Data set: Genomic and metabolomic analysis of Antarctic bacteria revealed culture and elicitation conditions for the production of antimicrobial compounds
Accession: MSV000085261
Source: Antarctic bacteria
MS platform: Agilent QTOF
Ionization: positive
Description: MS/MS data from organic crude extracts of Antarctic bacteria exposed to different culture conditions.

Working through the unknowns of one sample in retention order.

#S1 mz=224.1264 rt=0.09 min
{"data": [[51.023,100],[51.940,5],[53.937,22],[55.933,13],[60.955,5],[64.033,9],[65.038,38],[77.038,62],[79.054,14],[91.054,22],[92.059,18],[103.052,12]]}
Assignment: Composition C12H18NO3+; not identified further. A better scan would help confirm this. Confidence 0.97.
Fragment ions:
  51.023 C4H3+ (loss of C8H15NO3)
  65.038 C5H5+ (loss of C7H13NO3)
  77.038 C6H5+ (loss of C6H13NO3)
  79.054 C6H7+ (loss of C6H11NO3)
  91.054 C7H7+ (loss of C5H11NO3)
  103.052 C8H7+ (loss of C4H11NO3)

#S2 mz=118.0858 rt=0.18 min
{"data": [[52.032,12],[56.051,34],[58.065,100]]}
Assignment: Composition C5H12NO2+; not identified further. Confidence 1.00.
Fragment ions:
  56.051 C3H6N+ (loss of C2H6O2)
  58.065 C3H8N+ (loss of C2H4O2)

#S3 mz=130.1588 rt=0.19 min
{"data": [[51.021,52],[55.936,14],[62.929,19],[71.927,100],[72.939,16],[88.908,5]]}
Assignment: Tentative composition C8H20N+. Much of the strong signal is not assigned to this ion.

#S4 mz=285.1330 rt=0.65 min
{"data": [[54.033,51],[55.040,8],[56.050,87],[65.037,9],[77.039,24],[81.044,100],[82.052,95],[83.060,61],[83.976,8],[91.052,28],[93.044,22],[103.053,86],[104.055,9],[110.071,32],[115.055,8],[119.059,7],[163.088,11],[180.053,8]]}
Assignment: By mass alone: 77.039 C6H5+, 56.050 C3H6N+, 54.033 C3H4N+. Candidate ion formulas, none certain: C15H17N4O2+, score 0.50.

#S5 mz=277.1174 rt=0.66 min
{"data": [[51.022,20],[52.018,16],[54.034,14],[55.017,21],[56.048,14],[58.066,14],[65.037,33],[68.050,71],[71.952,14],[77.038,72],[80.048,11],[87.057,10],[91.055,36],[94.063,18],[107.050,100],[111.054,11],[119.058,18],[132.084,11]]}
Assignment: Tentatively cyclo(3-Hydroxy-Pro-Tyr), O=C1NC(Cc2ccc(O)cc2)C(=O)N2CC(O)CC12 or a related isomer (C14H16N2O4, [M+H]+). Likely class: Carboxylic acids and derivatives. Confidence 0.59.
Fragment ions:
  51.022 C4H3+
  52.018 C3H2N+
  54.034 C3H4N+
  55.017 C3H3O+
  58.066 C3H8N+
  65.037 C5H5+
  68.050 C4H6N+
  77.038 C6H5+
  80.048 C5H6N+ (loss of C9H11NO4)
  91.055 C7H7+ (loss of C7H10N2O4)
  94.063 C6H8N+ (loss of C8H9NO4)
  107.050 C7H7O+ (loss of C7H10N2O3)
  111.054 C5H7N2O+ (loss of C9H10O3)
  119.058 C7H7N2+ (loss of C7H10O4)
Candidates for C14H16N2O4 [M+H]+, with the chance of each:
  cyclo(3-Hydroxy-Pro-Tyr), O=C1NC(Cc2ccc(O)cc2)C(=O)N2CC(O)CC12 0.59
  none of these 0.41

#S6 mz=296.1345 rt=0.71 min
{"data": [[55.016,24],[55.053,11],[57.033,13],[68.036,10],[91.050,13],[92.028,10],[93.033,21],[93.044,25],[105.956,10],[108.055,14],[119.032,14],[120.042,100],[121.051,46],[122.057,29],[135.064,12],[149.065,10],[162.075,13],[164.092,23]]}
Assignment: [M+H]+ of C12H17N5O4, probably N6,N6-Dimethyladenosine, CN(C)c1ncnc2c1ncn2C1OC(CO)C(O)C1O. Confidence 0.72.
Fragment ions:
  55.053 C4H7+
  57.033 C3H5O+
  91.050 C2H7N2O2+
  93.033 C6H5O+
  93.044 C5H5N2+
  108.055 C5H6N3+ (loss of C7H12N2O4)
  119.032 C4H7O4+ (loss of C8H11N5)
  135.064 C5H11O4+ (loss of C7H7N5)
  162.075 C6H12NO4+ (loss of C6H6N4)
Candidates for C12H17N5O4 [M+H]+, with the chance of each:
  N6,N6-Dimethyladenosine, CN(C)c1ncnc2c1ncn2C1OC(CO)C(O)C1O 0.72
  none of these 0.28

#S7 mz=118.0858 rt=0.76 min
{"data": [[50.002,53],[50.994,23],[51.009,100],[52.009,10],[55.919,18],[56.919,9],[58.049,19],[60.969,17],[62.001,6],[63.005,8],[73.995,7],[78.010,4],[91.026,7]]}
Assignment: Tentative composition C5H12NO2+.

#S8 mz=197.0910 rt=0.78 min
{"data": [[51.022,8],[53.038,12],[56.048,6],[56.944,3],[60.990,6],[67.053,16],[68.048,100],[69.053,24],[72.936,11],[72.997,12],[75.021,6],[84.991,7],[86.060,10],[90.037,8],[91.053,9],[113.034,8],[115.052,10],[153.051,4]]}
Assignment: Likely formula C9H12N2O3 ([M+H]+, ion C9H13N2O3+). Confidence 0.71.
Fragment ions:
  51.022 C4H3+ (loss of C5H10N2O3)
  53.038 C4H5+ (loss of C5H8N2O3)
  56.048 C3H6N+ (loss of C6H7NO3)
  67.053 C5H7+ (loss of C4H6N2O3)
  68.048 C4H6N+ (loss of C5H7NO3)
  84.991 C3HO3+ (loss of C6H12N2)
  86.060 C4H8NO+ (loss of C5H5NO2)
  91.053 C7H7+ (loss of C2H6N2O3)
  113.034 C4H5N2O2+ (loss of C5H8O)

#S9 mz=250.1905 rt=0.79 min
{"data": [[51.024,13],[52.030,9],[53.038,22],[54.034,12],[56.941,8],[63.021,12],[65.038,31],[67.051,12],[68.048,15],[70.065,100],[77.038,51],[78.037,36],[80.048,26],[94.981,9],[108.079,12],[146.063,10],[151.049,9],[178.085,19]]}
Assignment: By mass alone: 70.065 C4H8N+, 54.034 C3H4N+. Possible markers: 70.065 (proline immonium).

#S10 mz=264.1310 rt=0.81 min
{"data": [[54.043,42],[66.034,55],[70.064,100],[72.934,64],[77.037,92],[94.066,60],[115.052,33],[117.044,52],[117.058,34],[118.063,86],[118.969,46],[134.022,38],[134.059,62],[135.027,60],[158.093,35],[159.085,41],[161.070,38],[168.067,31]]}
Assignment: By mass alone: 94.066 C6H8N+, 70.064 C4H8N+, 66.034 C4H4N+. Possible markers: 70.064 (proline immonium).

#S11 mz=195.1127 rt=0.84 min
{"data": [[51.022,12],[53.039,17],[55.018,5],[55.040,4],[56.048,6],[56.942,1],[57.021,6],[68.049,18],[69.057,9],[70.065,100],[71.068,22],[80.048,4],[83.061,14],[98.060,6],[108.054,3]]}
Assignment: Likely O=C1C2CCCN2C(=O)C2CCCN12 or a close isomer (C10H14N2O2, [M+H]+). Confidence 0.71.
Fragment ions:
  51.022 C4H3+ (loss of C6H12N2O2)
  53.039 C4H5+ (loss of C6H10N2O2)
  55.018 C3H3O+ (loss of C7H12N2O)
  56.048 C3H6N+ (loss of C7H9NO2)
  68.049 C4H6N+ (loss of C6H9NO2)
  70.065 C4H8N+ (loss of C6H7NO2)
  83.061 C4H7N2+ (loss of C6H8O2)
  98.060 C5H8NO+ (loss of C5H7NO)
Candidates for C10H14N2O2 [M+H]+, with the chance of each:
  O=C1C2CCCN2C(=O)C2CCCN12 0.71
  C=CCC1NC(=O)C2CCCN2C1=O 0.05
  none of these 0.24

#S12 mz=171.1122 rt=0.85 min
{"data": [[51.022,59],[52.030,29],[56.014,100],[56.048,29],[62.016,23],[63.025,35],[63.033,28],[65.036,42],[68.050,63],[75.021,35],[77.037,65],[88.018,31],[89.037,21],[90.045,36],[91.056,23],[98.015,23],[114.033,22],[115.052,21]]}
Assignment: Tentative composition C8H15N2O2+. A better scan would help confirm this. Confidence 0.87.
Fragment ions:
  51.022 C4H3+ (loss of C4H12N2O2)
  56.014 C2H2NO+ (loss of C6H13NO)
  56.048 C3H6N+ (loss of C5H9NO2)
  68.050 C4H6N+ (loss of C4H9NO2)
  77.037 C6H5+ (loss of C2H10N2O2)
  89.037 C7H5+ (loss of CH10N2O2)

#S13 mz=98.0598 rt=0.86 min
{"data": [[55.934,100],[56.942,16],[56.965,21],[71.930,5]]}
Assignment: Tentative composition C5H8NO+. Much of the strong signal is not assigned to this ion.

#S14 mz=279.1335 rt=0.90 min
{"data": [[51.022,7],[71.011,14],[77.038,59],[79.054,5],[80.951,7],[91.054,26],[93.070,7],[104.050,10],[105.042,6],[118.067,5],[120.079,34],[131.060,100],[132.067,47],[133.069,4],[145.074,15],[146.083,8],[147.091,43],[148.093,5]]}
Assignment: [M+H]+ of C14H18N2O4, probably alpha-ribazole, Cc1cc2ncn(C3OC(CO)C(O)C3O)c2cc1C. Likely class: Nucleoside and nucleotide analogues. Confidence 0.76.
Fragment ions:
  51.022 C4H3+
  71.011 C3H3O2+
  77.038 C6H5+ phenyl
  79.054 C6H7+
  91.054 C7H7+ (loss of C7H12N2O4)
  93.070 C7H9+ (loss of C7H10N2O4)
  104.050 C7H6N+ (loss of C7H13NO4)
  120.079 C8H10N+ (loss of C6H9NO4)
  131.060 C8H7N2+ (loss of C6H12O4)
  132.067 C5H10NO3+ (loss of C9H9NO)
  145.074 C9H9N2+ (loss of C5H10O4)
  147.091 C9H11N2+ (loss of C5H8O4)
Candidates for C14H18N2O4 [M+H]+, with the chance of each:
  alpha-ribazole, Cc1cc2ncn(C3OC(CO)C(O)C3O)c2cc1C 0.76
  2-(5,6-dimethylbenzimidazol-1-yl)oxane-3,4,5-triol, Cc1cc2ncn(C3OCC(O)C(O)C3O)c2cc1C 0.04
  none of these 0.20

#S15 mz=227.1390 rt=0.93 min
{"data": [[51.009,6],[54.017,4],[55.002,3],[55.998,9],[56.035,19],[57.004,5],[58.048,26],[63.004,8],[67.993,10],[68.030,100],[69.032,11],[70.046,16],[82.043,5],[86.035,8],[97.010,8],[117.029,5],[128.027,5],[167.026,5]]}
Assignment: Tentative composition C11H19N2O3+. A better scan would help confirm this. Much of the strong signal is not assigned to this ion.

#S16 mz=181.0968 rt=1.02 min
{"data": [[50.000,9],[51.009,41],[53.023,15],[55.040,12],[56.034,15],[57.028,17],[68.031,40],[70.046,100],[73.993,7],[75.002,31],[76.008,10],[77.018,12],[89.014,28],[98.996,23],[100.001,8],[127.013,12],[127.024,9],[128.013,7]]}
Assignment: Tentative composition C9H13N2O2+. A better scan would help confirm this. Much of the strong signal is not assigned to this ion.

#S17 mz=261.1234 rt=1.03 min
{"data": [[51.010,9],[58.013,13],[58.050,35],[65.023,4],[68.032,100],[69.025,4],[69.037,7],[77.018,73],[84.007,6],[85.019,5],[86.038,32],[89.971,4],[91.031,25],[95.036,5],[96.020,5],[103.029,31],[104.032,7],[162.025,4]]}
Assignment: Composition C14H17N2O3+; not identified further. A better scan would help confirm this. Much of the strong signal is not assigned to this ion.

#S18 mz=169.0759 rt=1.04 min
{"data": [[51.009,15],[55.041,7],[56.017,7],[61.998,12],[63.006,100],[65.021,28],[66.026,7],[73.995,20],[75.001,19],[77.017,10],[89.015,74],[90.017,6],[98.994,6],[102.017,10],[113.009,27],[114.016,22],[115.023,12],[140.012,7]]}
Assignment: Composition C11H9N2+; not identified further. A better scan would help confirm this. Much of the strong signal is not assigned to this ion.

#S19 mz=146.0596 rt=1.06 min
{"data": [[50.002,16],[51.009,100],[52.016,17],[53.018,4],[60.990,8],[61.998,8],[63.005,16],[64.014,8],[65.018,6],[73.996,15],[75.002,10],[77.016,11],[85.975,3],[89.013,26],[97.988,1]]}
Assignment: Tentative composition C9H8NO+. Confidence 0.53.
Fragment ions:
  50.002 C3N+ (loss of C6H8O)

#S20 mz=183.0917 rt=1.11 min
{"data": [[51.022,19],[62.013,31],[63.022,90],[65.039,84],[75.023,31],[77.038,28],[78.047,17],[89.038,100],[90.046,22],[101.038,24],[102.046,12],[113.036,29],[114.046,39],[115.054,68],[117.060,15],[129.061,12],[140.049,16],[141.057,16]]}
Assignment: Tentatively Harman, Cc1nccc2c1[nH]c1ccccc12 (C12H10N2, [M+H]+). Confidence 0.53.
Fragment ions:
  51.022 C4H3+ (loss of C8H8N2)
  63.022 C5H3+ (loss of C7H8N2)
  65.039 C5H5+ (loss of C7H6N2)
  77.038 C6H5+ (loss of C6H6N2)
  89.038 C7H5+ (loss of C5H6N2)
  101.038 C8H5+ (loss of C4H6N2)
  115.054 C9H7+ (loss of C3H4N2)
  140.049 C10H6N+ (loss of C2H5N)
Candidates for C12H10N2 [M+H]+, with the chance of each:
  Harman, Cc1nccc2c1[nH]c1ccccc12 0.53
  Marinoquinoline A, Cc1nc2ccccc2c2cc[nH]c12 0.03
  none of these 0.44

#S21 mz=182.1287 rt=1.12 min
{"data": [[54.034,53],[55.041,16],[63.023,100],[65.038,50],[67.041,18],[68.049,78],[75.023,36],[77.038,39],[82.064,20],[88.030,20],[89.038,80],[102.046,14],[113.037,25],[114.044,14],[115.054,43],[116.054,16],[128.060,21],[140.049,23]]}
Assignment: Tentative composition C9H16N3O+. Confidence 0.60.
Fragment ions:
  54.034 C3H4N+ (loss of C6H12N2O)
  63.023 C5H3+ (loss of C4H13N3O)
  65.038 C5H5+ (loss of C4H11N3O)
  68.049 C4H6N+ (loss of C5H10N2O)
  77.038 C6H5+ (loss of C3H11N3O)
  82.064 C5H8N+ (loss of C4H8N2O)
  89.038 C7H5+ (loss of C2H11N3O)

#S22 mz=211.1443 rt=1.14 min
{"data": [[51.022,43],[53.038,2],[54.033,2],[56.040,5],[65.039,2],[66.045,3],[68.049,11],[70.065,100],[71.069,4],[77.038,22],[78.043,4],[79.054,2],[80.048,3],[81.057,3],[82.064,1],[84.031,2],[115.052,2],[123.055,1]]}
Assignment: Tentatively Cyclo(proline-leucine), CC(C)CC1NC(=O)C2CCCN2C1=O or a related isomer (C11H18N2O2, [M+H]+). Likely class: Carboxylic acids and derivatives. Confidence 0.52.
Fragment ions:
  51.022 C4H3+ (loss of C7H16N2O2)
  68.049 C4H6N+ (loss of C7H13NO2)
  70.065 C4H8N+ (loss of C7H11NO2)
  77.038 C6H5+ (loss of C5H14N2O2)
Candidates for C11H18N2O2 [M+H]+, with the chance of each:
  Cyclo(proline-leucine), CC(C)CC1NC(=O)C2CCCN2C1=O 0.52
  none of these 0.48

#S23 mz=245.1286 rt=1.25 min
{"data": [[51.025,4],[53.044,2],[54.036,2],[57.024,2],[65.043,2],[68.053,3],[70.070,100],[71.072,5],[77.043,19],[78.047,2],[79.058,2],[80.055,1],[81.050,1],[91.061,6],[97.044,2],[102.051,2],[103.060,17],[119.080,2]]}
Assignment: Likely formula C14H16N2O2 ([M+H]+, ion C14H17N2O2+). Much of the strong signal is not assigned to this ion.

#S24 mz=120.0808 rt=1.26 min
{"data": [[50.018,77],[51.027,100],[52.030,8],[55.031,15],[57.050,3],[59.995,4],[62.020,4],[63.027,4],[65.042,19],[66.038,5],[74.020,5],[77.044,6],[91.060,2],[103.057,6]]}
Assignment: Composition C8H10N+; not identified further. A better scan would help confirm this. Much of the strong signal is not assigned to this ion.

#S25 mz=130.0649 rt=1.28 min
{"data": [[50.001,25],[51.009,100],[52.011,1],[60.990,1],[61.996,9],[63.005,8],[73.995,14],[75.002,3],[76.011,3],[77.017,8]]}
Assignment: [M+H]+ of C9H7N, probably Quinoline, c1ccc2ncccc2c1. Confidence 0.74.
Fragment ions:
  50.001 C3N+ (loss of C6H8)
Candidates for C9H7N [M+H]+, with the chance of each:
  Quinoline, c1ccc2ncccc2c1 0.74
  Isoquinoline, c1ccc2cnccc2c1 0.06
  none of these 0.20
